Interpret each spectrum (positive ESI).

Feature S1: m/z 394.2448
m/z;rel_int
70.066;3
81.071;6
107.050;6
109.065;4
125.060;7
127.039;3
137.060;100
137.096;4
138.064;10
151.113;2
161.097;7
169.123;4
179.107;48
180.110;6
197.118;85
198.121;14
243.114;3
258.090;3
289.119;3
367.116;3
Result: Ranked ion formulas (unconfirmed): C18H36NO8+ (score 0.44, explains 68%). Small ions: 125.060 C7H9O2+, 107.050 C7H7O+, 81.071 C6H9+. RT = 7.3 min

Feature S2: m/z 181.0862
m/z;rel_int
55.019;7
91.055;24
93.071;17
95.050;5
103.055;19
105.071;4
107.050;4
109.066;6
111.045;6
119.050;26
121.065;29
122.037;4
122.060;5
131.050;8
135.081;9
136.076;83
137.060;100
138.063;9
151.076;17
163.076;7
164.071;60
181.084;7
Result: Likely formula C10H12O3 ([M+H]+, ion C10H13O3+). (p = 0.78). RT = 7.3 min.
Structure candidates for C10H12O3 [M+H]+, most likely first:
- Coniferyl alcohol, COc1cc(C=CCO)ccc1O 0.25
- none of these 0.75

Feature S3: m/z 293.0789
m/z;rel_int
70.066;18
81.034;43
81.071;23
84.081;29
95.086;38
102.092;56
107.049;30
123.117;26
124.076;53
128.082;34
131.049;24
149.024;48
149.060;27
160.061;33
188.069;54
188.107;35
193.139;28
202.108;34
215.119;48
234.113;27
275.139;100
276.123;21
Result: Small ions: 149.024 C8H5O3+, 128.082 C5H10N3O+, 124.076 C7H10NO+, 95.086 C7H11+, 81.034 C5H5O+. Possible markers: 149.024 (phthalate). RT = 7.3 min

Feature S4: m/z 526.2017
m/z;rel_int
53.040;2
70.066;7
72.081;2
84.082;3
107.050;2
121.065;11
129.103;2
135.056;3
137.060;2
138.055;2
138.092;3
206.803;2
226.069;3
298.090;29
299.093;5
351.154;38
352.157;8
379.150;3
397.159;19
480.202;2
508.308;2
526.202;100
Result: Likely formula C21H33N3O11 ([M+Na]+, ion C21H33N3NaO11+). Likely class: Carboxylic acids and derivatives. This ion alone may not settle the call. (p = 0.85). RT = 7.3 min

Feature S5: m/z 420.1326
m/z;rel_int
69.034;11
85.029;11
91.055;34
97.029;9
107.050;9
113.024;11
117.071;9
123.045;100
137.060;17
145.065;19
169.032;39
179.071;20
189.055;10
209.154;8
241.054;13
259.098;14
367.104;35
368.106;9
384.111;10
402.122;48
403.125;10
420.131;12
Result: Mass differences fit H2O to 402.122. Small ions: 145.065 C10H9O+, 123.045 C7H7O2+, 113.024 C5H5O3+, 91.055 C7H7+, 85.029 C4H5O2+. Possible markers: 91.055 (benzyl or tropylium). RT = 7.3 min

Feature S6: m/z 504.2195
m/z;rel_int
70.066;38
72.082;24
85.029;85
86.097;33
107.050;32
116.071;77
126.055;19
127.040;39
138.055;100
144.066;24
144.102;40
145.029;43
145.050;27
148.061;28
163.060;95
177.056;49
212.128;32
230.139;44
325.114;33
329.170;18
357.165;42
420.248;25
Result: Likely formula C21H33N3O11 ([M+H]+, ion C21H34N3O11+). Likely class: Carboxylic acids and derivatives. (p = 0.87). RT = 7.3 min.
Structure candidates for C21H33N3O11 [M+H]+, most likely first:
- CC(=O)NC1C2OCC(O2)C(O)C1OC(C)C(=O)NC(C(=O)NC(CCC(=O)O)C(=O)O)C(C)C (in silico) 0.14
- none of these 0.86

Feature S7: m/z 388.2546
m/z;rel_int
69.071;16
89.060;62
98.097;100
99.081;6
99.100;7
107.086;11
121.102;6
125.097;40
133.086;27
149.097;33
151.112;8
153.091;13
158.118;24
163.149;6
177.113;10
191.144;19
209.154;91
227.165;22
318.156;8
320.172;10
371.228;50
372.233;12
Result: Tentative composition C16H38NO9+. (p = 0.85). RT = 7.3 min

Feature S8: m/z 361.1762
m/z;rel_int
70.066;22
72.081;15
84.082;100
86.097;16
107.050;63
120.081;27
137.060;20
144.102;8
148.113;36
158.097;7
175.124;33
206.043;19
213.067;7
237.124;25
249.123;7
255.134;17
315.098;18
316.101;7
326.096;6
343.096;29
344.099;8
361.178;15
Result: Tentative composition C19H25N2O5+. This ion alone may not settle the call. (p = 0.79). RT = 7.3 min

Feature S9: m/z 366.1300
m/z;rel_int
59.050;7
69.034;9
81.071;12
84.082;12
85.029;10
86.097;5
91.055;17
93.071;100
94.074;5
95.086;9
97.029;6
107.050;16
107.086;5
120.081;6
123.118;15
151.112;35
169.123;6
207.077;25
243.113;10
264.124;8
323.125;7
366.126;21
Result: Ranked ion formulas (unconfirmed): C16H20N3O7+ (score 0.71, explains 89%). The first would be C16H19N3O7 as [M+H]+. Small ions: 151.112 C10H15O+, 123.118 C9H15+, 107.050 C7H7O+, 93.071 C7H9+, 91.055 C7H7+. Possible markers: 91.055 (benzyl or tropylium). RT = 7.3 min

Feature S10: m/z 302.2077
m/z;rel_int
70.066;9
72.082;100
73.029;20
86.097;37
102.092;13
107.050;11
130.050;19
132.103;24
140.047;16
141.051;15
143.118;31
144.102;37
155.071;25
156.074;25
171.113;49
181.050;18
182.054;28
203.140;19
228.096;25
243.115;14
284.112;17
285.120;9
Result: Likely formula C14H27N3O4 ([M+H]+, ion C14H28N3O4+). This scan alone may not settle the call. (p = 0.86). RT = 7.3 min

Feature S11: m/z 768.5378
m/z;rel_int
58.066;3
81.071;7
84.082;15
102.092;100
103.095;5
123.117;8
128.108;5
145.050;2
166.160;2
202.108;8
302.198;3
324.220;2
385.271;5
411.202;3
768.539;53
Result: Small ions: 128.108 C7H14NO+, 123.117 C9H15+, 102.092 C5H12NO+, 84.082 C5H10N+, 81.071 C6H9+. Possible markers: 84.082 (lysine or pipecolate immonium). RT = 7.3 min

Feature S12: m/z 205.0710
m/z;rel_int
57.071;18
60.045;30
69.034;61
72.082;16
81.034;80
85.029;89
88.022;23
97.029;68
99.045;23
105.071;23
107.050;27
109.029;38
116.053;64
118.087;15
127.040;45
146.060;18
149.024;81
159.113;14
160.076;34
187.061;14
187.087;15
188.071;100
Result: The ion is C8H13O6+. (p = 0.99). RT = 7.3 min

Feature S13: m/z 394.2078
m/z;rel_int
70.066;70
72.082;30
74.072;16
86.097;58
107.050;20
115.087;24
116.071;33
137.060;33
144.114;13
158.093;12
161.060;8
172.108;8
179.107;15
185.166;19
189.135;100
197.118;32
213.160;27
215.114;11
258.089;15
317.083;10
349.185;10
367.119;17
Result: Tentative composition C17H32NO9+. This scan alone may not settle the call. (p = 0.80). RT = 7.3 min

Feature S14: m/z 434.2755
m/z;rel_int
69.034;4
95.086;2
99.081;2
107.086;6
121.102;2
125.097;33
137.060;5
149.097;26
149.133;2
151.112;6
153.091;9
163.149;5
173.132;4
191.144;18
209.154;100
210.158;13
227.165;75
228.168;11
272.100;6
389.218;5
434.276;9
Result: Likely formula C21H36O8 ([M+NH4]+, ion C21H40NO8+). (p = 0.80). RT = 7.3 min

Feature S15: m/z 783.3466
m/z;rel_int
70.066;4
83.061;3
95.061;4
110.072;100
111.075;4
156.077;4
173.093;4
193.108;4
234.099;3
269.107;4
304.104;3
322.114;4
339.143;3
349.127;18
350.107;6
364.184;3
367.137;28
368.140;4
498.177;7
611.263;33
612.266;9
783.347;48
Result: Tentative composition C32H51N10O11S+. (p = 0.79). RT = 7.3 min

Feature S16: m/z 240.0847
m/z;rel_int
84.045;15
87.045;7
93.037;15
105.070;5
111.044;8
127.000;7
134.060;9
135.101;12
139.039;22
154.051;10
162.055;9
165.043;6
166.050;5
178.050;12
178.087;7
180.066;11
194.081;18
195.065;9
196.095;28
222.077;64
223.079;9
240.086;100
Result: The ion is C9H15NNaO5+. This ion alone may not settle the call. RT = 7.3 min

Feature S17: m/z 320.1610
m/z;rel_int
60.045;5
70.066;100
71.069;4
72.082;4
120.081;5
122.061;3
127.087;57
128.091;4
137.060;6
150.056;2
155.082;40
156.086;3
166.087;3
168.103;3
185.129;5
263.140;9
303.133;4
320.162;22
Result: Likely Gly-Pro-Phe, NCC(=O)N1CCCC1C(=O)NC(Cc1ccccc1)C(=O)O or a close isomer (C16H21N3O4, [M+H]+). Likely class: Polypeptides. (p = 0.77). RT = 7.3 min.
Structure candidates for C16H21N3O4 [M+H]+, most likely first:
- Gly-Pro-Phe, NCC(=O)N1CCCC1C(=O)NC(Cc1ccccc1)C(=O)O 0.77
- none of these 0.23

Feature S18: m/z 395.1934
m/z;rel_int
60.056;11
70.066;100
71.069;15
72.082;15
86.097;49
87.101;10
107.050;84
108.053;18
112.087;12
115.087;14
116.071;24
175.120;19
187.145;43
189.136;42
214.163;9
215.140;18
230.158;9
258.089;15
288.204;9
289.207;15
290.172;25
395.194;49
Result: Likely formula C18H26N4O6 ([M+H]+, ion C18H27N4O6+). This scan alone may not settle the call. (p = 0.72). RT = 7.3 min

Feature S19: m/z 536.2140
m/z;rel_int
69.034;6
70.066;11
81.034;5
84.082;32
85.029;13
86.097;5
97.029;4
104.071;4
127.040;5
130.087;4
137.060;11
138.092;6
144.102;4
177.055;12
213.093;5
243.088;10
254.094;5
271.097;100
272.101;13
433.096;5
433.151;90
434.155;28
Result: Tentative composition C26H34NO11+. (p = 0.65). RT = 7.3 min

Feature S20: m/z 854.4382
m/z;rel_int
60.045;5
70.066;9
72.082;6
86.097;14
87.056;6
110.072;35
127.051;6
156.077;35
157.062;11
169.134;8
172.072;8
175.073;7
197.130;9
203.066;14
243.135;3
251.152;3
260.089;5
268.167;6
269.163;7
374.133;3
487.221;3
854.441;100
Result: Tentative composition C36H60N11O13+. (p = 0.58). RT = 7.4 min

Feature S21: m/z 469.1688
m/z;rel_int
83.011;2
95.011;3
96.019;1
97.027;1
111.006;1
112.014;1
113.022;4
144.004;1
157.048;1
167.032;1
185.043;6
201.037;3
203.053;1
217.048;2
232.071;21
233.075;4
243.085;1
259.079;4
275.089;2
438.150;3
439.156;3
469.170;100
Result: Tentatively COc1cc(C=CCO)cc(OC)c1OC(CO)COC1OC(CO)C(O)C(O)C1O or a related isomer (C20H30O11, [M+Na]+). Likely class: Organooxygen compounds. (p = 0.65). RT = 7.4 min.
Structure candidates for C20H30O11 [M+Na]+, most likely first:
- COc1cc(C=CCO)cc(OC)c1OC(CO)COC1OC(CO)C(O)C(O)C1O 0.65
- none of these 0.35

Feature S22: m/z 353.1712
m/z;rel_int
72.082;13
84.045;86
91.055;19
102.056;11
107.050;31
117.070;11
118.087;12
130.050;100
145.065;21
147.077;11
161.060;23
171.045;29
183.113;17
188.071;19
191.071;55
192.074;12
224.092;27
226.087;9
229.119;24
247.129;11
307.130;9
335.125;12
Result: Tentative composition C17H25N2O6+. (p = 0.65). RT = 7.4 min

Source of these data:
Source: Cyrtopodium glutiniferum
MS platform: Q Exactive Plus
Study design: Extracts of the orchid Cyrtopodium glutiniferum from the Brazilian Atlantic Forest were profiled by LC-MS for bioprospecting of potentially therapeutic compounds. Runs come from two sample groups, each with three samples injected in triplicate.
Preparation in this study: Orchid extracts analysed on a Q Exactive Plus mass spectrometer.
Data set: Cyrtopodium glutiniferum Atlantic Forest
